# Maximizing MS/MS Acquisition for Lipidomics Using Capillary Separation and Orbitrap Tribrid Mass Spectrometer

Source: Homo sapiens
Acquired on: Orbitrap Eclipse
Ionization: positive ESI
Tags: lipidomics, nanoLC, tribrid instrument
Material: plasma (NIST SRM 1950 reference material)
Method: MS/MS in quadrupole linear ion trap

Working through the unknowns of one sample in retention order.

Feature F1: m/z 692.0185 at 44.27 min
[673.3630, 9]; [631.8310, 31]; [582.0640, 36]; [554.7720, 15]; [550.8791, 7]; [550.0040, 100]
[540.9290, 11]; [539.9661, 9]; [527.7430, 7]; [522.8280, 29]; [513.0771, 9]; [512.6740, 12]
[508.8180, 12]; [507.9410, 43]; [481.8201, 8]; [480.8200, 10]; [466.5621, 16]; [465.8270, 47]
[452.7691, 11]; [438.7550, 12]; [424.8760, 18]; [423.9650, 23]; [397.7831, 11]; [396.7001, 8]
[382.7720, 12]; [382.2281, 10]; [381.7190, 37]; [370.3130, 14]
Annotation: Likely inorganic or metal-containing ion.

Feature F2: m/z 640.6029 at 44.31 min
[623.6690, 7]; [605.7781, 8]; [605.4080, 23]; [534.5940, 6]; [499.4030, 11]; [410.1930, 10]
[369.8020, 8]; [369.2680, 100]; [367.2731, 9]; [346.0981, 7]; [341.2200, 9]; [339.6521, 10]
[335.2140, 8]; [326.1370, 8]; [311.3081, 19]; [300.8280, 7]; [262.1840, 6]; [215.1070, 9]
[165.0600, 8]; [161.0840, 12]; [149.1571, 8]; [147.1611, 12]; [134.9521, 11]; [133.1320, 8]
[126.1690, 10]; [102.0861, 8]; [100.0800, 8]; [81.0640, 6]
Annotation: Best ion formula, uncertain: C43H78NO2+. This scan alone may not settle the call. Some main peaks are unassigned, so the spectrum may be mixed.

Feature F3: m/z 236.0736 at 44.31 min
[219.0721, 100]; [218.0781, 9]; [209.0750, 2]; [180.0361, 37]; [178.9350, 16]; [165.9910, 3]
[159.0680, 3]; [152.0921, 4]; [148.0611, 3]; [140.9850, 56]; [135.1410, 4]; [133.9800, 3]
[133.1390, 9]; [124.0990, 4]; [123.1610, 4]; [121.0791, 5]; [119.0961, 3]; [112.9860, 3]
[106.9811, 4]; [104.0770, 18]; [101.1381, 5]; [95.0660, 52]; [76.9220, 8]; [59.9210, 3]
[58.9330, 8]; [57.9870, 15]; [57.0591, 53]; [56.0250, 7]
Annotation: Best ion formula, uncertain: C12H14NO2S+. This scan alone may not settle the call.

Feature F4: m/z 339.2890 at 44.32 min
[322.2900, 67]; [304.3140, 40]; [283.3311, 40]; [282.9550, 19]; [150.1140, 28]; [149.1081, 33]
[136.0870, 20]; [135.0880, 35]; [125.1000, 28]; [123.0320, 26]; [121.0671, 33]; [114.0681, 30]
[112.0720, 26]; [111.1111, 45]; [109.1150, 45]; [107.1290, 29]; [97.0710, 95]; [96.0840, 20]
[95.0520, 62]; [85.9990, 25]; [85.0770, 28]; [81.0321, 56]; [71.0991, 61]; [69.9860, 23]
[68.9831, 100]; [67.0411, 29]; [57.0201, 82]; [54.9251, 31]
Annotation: No annotation.

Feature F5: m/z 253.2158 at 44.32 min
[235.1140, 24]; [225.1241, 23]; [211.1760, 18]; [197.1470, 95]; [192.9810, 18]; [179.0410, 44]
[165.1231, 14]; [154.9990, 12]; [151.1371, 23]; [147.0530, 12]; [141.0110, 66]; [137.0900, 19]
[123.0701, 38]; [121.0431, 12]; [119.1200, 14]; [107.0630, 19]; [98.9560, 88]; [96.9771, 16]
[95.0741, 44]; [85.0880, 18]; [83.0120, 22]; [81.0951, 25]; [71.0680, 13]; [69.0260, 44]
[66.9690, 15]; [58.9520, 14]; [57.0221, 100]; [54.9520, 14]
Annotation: Unassigned.

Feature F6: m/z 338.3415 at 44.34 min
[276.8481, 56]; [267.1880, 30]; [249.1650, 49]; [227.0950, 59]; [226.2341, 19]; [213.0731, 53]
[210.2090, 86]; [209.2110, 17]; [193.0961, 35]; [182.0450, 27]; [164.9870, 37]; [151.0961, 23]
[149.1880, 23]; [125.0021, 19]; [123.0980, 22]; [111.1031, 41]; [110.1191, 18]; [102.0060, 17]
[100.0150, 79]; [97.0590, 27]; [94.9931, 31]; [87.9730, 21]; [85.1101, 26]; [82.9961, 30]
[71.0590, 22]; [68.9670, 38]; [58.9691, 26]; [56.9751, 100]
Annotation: No confident match or formula.

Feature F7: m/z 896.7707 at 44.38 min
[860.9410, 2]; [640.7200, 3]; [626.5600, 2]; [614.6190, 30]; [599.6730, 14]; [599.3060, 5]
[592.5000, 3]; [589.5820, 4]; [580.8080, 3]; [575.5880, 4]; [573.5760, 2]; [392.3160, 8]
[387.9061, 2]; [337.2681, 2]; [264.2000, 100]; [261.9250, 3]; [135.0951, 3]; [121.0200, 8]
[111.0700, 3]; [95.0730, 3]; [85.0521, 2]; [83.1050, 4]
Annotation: The ion is C57H102NO6+. Some main peaks are unassigned, so the spectrum may be mixed.

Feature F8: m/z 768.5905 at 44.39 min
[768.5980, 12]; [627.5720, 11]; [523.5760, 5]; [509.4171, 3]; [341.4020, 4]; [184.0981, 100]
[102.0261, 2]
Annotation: Best ion formula, uncertain: C44H83NO7P+.

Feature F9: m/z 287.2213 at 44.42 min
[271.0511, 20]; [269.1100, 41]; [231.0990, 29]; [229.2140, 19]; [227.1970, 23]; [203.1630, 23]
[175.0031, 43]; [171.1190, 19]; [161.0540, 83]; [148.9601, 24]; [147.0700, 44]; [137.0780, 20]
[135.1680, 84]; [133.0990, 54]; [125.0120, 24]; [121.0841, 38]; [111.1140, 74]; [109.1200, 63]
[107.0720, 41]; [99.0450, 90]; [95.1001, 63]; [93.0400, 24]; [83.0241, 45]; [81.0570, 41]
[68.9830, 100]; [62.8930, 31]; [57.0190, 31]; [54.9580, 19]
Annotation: Not annotated.

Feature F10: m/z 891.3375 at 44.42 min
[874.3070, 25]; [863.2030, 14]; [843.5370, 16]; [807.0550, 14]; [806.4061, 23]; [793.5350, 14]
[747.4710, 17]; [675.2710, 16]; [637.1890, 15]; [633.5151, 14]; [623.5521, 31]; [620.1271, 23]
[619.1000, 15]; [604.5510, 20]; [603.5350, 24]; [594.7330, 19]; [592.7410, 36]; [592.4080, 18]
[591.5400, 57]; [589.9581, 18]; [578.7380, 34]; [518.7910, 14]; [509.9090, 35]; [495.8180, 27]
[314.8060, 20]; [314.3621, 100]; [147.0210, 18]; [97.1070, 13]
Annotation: Neutral losses: NH3 to 874.3070.

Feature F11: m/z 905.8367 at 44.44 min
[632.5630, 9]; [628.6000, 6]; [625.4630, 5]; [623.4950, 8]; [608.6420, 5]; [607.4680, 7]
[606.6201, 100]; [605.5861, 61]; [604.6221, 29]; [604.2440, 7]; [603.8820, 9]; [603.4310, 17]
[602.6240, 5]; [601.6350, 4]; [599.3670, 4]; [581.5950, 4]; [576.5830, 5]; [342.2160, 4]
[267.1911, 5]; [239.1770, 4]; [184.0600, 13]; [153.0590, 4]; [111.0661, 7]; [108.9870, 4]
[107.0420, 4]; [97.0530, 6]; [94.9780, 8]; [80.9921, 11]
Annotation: Best ion formula, uncertain: C57H110NO6+. The selected precursor is its M+1 isotope peak.

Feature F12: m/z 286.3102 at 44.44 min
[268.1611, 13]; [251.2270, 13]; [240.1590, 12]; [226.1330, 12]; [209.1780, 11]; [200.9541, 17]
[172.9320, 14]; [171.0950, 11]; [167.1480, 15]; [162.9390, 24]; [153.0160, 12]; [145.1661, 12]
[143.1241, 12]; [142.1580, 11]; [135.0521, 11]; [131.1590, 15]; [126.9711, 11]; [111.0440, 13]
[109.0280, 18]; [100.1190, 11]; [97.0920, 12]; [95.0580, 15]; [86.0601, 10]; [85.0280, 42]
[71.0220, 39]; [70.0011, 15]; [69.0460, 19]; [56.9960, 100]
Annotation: Unassigned.

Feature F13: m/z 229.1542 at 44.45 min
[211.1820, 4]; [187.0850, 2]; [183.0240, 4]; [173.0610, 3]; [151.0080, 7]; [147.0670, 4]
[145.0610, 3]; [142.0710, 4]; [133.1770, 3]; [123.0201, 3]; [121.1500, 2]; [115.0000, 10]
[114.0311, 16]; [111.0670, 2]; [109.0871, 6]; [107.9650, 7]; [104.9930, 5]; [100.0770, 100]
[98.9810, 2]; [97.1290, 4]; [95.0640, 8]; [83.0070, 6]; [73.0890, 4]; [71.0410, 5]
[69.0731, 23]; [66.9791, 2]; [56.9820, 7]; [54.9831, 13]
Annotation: Best ion formula, uncertain: C11H21N2O3+. This scan alone may not settle the call.

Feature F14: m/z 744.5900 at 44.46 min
[744.5891, 13] C42H83NO7P+ (precursor); [621.9760, 7]; [620.6530, 2]; [603.5690, 15] C40H75O3+; [539.8751, 8]; [512.7651, 7]
[511.9100, 2]; [497.9310, 3]; [470.6851, 2]; [469.2961, 2]; [455.7241, 3]; [185.0231, 4]
[184.0641, 100]; [88.0680, 2]; [86.0771, 5]
Annotation: Best ion formula, uncertain: C42H83NO7P+. Likely class: Glycerophospholipids.

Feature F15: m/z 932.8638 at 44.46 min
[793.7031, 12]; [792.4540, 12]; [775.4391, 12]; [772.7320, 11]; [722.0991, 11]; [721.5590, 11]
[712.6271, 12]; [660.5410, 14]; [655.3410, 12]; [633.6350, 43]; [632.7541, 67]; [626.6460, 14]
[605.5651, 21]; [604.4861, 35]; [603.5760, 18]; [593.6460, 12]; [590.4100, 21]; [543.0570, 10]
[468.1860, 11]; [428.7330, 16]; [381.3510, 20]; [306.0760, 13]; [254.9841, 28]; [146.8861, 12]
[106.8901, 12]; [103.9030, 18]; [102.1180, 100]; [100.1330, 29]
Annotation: Best ion formula, uncertain: C59H114NO6+. Some main peaks are unassigned, so the spectrum may be mixed.
